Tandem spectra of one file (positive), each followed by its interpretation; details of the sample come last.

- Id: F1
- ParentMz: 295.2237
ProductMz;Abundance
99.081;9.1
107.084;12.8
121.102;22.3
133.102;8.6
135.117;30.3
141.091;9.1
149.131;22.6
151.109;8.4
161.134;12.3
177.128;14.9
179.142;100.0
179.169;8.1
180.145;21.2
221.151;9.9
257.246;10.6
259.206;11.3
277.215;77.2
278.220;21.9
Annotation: Ion formula probably C18H31O3+. A better scan would help confirm this. Estimated probability 0.80. tR 362 s.
Fragment ions: 99.081: C6H11O+ (loss of C12H20O2) | 107.084: C8H11+ (loss of C10H20O3) | 133.102: C10H13+ (loss of C8H18O3) | 135.117: C10H15+ (loss of C8H16O3) | 141.091: C8H13O2+ (loss of C10H18O) | 149.131: C11H17+ (loss of C7H14O3) | 177.128: C12H17O+ (loss of C6H14O2) | 179.142: C12H19O+ (loss of C6H12O2) | 221.151: C14H21O2+ (loss of C4H10O) | 259.206: C18H27O+ (loss of 2 H2O) | 277.215: C18H29O2+ (loss of H2O)

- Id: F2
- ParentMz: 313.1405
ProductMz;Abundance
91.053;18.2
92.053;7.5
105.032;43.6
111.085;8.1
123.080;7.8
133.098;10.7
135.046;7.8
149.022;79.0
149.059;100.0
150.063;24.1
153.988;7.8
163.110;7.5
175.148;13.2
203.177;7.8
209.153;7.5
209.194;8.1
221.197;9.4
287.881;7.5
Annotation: Ion formula probably C17H22NaO4+. Estimated probability 0.63. tR 373 s.
Fragment ions: 91.053: C7H7+ | 123.080: C8H11O+ (loss of C9H11NaO3) | 149.022: C8H5O3+ (loss of C9H17NaO) | 149.059: C9H9O2+ (loss of C8H13NaO2) | 175.148: C13H19+ (loss of C4H3NaO4) | 209.153: C13H21O2+ (loss of C4HNaO2)

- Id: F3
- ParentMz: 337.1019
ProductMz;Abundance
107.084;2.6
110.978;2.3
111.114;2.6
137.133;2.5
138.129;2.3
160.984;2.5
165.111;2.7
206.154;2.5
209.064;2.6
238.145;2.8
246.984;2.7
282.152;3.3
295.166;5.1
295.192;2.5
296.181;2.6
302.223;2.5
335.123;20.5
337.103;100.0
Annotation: The ion is C18H18NaO5+. Another ion of the same compound would help confirm this. tR 373 s.

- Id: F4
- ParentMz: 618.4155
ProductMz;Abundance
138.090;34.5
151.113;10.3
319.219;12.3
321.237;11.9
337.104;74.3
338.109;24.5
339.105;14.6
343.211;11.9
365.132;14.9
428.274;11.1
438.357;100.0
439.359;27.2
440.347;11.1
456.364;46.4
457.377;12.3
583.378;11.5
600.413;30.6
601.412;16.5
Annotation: A weak lead: HexCer 26:2;O4, C32H59NO10, [M+H]+. A better scan would help confirm this. Estimated probability 0.51. tR 376 s.
Fragment ions: 138.090: C8H12NO+ | 321.237: C20H33O3+ | 339.105: C16H19O8+ | 343.211: C18H31O6+ | 438.357: C26H48NO4+ (loss of C6H12O6) | 440.347: C29H46NO2+ (loss of C3H14O8) | 456.364: C26H50NO5+ (loss of C6H10O5) | 583.378: C32H55O9+ (loss of H2O + NH3) | 600.413: C32H58NO9+ (loss of H2O)

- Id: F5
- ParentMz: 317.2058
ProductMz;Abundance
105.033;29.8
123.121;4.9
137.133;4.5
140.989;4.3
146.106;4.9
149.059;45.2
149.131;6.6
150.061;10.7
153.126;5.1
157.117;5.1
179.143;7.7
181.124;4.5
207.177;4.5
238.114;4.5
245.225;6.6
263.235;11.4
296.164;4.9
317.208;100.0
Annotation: Ion formula probably C18H30NaO3+. Another ion of the same compound would help confirm this. Estimated probability 0.85. tR 371 s.
Fragment ions: 105.033: C7H5O+ | 137.133: C10H17+ (loss of C8H13NaO3) | 149.059: C9H9O2+ (loss of C9H21NaO) | 179.143: C12H19O+ (loss of C6H11NaO2) | 317.208: precursor

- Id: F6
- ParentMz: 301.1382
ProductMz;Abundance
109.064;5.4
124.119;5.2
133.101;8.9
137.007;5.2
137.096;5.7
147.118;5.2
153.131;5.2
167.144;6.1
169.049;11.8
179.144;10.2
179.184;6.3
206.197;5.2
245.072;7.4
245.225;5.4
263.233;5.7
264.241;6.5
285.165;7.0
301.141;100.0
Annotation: Ion formula probably C16H22NaO4+. A better scan would help confirm this. tR 374 s.

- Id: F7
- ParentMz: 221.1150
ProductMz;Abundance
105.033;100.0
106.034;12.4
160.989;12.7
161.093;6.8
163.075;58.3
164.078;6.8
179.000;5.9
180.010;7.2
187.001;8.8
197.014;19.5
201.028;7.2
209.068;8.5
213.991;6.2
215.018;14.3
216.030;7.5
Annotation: C13H17O3+; most likely C13H16O3 as [M+H]+. No structure assigned. Likely class: Benzene and substituted derivatives. Estimated probability 0.78. tR 365 s.
Fragment ions: 105.033: C7H5O+ (loss of C6H12O2) | 163.075: C10H11O2+ (loss of C3H6O)

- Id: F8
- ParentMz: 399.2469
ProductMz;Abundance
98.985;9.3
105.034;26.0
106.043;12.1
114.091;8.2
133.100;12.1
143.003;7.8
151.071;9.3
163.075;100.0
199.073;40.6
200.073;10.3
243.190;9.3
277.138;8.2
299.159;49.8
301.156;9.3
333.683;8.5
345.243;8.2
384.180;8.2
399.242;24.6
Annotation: Tentatively Tri(butoxyethyl)phosphate, CCCCOCCOP(=O)(OCCOCCCC)OCCOCCCC (C18H39O7P, [M+H]+). Estimated probability 0.57. tR 369 s.
Fragment ions: 98.985: H4O4P+ | 105.034: C7H5O+ | 133.100: C10H13+ | 163.075: C10H11O2+ | 299.159: C12H28O6P+ (loss of C6H12O) | 301.156: C15H26O4P+ (loss of C3H14O3)
Structure candidates for C18H39O7P [M+H]+, most likely first: 0.57 Tri(butoxyethyl)phosphate, CCCCOCCOP(=O)(OCCOCCCC)OCCOCCCC | 0.43 something else

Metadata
Organism or sample type: Homo sapiens
Acquired on: maXis
Run details: material: skin swab
Title: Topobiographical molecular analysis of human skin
